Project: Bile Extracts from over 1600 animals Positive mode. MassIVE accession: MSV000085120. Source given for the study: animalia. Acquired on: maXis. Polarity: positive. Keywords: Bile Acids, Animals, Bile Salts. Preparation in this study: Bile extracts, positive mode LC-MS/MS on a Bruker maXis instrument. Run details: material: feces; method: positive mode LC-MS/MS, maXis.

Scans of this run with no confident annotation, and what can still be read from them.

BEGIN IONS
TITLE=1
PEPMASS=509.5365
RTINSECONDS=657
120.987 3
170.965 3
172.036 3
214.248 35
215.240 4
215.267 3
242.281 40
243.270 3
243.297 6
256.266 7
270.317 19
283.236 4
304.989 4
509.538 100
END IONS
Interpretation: Tentative composition C33H69N2O+. A better scan would help confirm this.

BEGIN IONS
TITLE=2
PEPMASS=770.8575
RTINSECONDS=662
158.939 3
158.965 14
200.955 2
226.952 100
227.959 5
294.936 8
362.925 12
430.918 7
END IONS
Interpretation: Probably not a sample metabolite as such: salt cluster ion, C11H7O18F6Na10+.

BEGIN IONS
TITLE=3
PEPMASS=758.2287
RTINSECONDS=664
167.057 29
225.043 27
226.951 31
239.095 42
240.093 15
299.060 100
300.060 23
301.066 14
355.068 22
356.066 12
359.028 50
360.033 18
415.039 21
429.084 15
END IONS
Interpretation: Likely siloxane background ion.

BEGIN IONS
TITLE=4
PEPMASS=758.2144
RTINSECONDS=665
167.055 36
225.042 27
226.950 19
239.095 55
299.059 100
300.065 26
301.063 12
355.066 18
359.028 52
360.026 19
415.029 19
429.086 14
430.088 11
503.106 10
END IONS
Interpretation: Likely siloxane background ion.

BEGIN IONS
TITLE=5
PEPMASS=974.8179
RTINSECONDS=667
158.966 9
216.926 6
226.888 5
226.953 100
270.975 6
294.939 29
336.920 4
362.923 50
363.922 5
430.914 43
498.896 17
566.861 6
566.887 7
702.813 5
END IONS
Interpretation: Probably not a sample metabolite as such: salt cluster ion, C14H14O28Na15+.

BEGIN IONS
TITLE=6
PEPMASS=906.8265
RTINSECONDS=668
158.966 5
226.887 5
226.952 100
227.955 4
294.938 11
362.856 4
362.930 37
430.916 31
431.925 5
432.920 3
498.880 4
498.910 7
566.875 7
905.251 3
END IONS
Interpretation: Probably not a sample metabolite as such: salt cluster ion, C13H13O26Na14+.

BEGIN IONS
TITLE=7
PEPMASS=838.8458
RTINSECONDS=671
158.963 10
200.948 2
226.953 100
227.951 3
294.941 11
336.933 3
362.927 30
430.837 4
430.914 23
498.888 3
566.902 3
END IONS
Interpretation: Probably not a sample metabolite as such: salt cluster ion, C12H8O20F6Na11+.

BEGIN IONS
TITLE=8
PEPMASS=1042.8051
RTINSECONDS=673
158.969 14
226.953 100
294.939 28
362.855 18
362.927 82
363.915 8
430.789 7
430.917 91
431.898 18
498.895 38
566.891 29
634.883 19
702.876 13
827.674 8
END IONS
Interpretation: Probably not a sample metabolite as such: salt cluster ion, C15H11O26F6Na14+.

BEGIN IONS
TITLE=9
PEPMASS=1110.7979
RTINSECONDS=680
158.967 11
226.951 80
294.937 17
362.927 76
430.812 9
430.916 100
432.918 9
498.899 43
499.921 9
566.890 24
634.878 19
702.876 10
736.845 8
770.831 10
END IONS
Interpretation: Probably not a sample metabolite as such: salt cluster ion, C16H12O28F6Na15+.

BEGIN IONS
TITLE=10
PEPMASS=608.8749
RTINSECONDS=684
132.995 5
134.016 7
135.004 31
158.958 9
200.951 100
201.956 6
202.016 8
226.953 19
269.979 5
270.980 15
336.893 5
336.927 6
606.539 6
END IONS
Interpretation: Likely inorganic or metal-containing ion.

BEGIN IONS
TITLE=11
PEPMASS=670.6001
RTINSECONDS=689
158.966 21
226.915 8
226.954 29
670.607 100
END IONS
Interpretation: Likely inorganic or metal-containing ion.

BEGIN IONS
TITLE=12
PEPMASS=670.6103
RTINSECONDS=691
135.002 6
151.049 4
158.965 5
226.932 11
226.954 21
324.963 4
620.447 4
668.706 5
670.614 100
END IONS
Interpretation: Likely inorganic or metal-containing ion. A better scan would help confirm this.

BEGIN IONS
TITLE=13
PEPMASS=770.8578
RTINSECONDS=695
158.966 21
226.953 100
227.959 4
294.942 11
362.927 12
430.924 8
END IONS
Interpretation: Probably not a sample metabolite as such: salt cluster ion, C11H7O18F6Na10+.

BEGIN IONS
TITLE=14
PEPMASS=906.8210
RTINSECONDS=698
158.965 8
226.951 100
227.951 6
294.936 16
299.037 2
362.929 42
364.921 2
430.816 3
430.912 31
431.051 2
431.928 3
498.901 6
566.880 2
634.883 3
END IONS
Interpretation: Probably not a sample metabolite as such: salt cluster ion, C13H13O26Na14+.

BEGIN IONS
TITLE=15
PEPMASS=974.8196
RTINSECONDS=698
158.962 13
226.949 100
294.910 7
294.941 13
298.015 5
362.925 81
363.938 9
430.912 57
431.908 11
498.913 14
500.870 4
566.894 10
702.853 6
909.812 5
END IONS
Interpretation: Tentative composition C63H108NO6+. A better scan would help confirm this. Much of the strong signal is not assigned to this ion.
